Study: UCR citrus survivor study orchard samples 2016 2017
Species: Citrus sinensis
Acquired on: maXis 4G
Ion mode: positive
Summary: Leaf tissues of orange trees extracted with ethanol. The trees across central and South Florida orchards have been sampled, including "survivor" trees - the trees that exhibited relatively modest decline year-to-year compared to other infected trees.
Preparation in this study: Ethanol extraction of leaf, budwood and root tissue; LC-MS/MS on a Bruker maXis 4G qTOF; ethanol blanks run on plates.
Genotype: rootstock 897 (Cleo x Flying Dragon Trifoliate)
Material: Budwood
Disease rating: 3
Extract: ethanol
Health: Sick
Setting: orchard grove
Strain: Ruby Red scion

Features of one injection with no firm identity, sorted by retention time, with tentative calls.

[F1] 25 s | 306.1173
243.049 4
235.022 7
231.047 6
130.051 10 C5H8NO3+ (loss of C7H12O5)
128.042 14
127.039 100 C6H7O3+ (loss of C6H13NO5)
Interpretation: Best ion formula, uncertain: C12H20NO8+. Estimated probability 0.61.

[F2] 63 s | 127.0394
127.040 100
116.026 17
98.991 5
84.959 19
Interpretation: Best ion formula, uncertain: C6H7O3+. A better scan would help confirm this.

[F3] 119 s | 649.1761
649.173 100 precursor
647.149 14
629.154 6
360.242 4
341.060 9
337.104 17 C18H18NaO5+
332.102 5
331.096 12 C21H15O4+
321.087 4
307.044 4 C14H11O8+
Interpretation: Best ion formula, uncertain: C28H34NaO16+. A better scan would help confirm this. Estimated probability 0.64.

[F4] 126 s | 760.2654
582.204 9 C23H36NO16+ (loss of C10H10O3)
581.230 6
581.188 12 C27H33O14+ (loss of C6H13NO5)
436.136 6
435.125 22
331.100 6
274.077 13
273.075 100 C15H13O5+
181.051 5
153.018 13 C7H5O4+
Interpretation: Likely formula C33H42O19 ([M+NH4]+, ion C33H46NO19+). Estimated probability 0.89.
Chance of each structure for C33H42O19 [M+NH4]+: CC1OC(OCC2OC(Oc3cc(O)c4c(c3)OC(c3ccc(OC5OC(CO)C(O)C(O)C5O)cc3)CC4=O)C(O)C(O)C2O)C(O)C(O)C1O 8% | CC1OC(OC2C(Oc3cc(O)c4c(c3)OC(c3ccc(O)cc3)CC4=O)OC(CO)C(O)C2O)C(O)C(O)C1OC1OC(CO)C(O)C(O)C1O 8% | CC1OC(OC2C(Oc3cc(O)c4c(c3)OC(c3ccc(OC5OC(CO)C(O)C(O)C5O)cc3)CC4=O)OC(CO)C(O)C2O)C(O)C(O)C1O 7% | CC1OC(OC2C(Oc3cc(O)c4c(c3)OC(c3ccc(O)cc3)CC4=O)OC(CO)C(O)C2O)C(OC2OC(CO)C(O)C(O)C2O)C(O)C1O 5% | CC1OC(OCC2OC(Oc3cc(O)c4c(c3)OC(c3ccc(O)cc3)CC4=O)C(OC3OC(CO)C(O)C(O)C3O)C(O)C2O)C(O)C(O)C1O (in silico) 5% | not listed 67%

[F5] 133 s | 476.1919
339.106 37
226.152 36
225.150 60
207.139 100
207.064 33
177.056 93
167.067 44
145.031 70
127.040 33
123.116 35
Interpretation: Low-mass fragments fit 123.116 C9H15+. Formula: undetermined. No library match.

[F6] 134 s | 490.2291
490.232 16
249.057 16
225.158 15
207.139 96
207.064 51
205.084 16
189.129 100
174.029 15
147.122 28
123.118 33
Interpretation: Best ion formula, uncertain: C22H36NO11+. A better scan would help confirm this.

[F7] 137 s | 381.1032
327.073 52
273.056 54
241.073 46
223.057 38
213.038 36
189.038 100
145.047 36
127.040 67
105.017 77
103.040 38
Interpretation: Best ion formula, uncertain: C14H21O12+. A better scan would help confirm this.

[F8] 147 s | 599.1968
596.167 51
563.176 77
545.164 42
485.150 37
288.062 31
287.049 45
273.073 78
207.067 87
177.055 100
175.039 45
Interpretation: Mass differences fit 2 H2O to 563.176, 3 H2O to 545.164. Formula: undetermined. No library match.

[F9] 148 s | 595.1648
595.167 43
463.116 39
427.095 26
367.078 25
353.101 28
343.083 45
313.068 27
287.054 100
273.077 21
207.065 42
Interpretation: The ion is C27H31O15+. A better scan would help confirm this.

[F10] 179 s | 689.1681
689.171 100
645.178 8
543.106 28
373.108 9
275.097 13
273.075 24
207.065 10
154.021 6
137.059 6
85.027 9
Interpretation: Mass differences fit CO2 to 645.178. Formula: undetermined. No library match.

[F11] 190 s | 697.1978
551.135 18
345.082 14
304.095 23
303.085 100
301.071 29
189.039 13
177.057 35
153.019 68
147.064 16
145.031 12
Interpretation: Likely formula C31H36O18 ([M+H]+, ion C31H37O18+).

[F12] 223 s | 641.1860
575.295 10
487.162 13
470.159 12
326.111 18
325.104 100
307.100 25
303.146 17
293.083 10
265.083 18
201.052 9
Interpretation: Best ion formula, uncertain: C32H33O14+. A better scan would help confirm this.

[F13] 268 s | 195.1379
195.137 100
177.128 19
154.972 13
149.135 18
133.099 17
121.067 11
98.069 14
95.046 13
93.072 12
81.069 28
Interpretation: The ion is C12H19O2+.

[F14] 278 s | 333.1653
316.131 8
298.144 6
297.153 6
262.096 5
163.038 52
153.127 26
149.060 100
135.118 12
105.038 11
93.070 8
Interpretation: Low-mass fragments fit 153.127 C10H17O+, 93.070 C7H9+. Formula: undetermined. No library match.

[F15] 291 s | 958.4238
493.187 38 C31H27NO5+•
489.226 28 C30H33O6+
488.226 100 C26H34NO8+
472.204 24
471.201 73 C26H31O8+
427.218 20 C18H35O11+
426.196 24 C17H32NO11+
425.195 29 C25H29O6+
367.191 18 C26H25NO+•
161.057 17
Interpretation: [2M+NH4]+ of C26H30O8; best candidate, uncertain: Limonin, CC1(C)OC2CC(=O)OCC23C1CC(=O)C1(C)C3CCC2(C)C(c3ccoc3)OC(=O)C3OC321. Another ion of the same compound would help confirm this. Estimated probability 0.55.
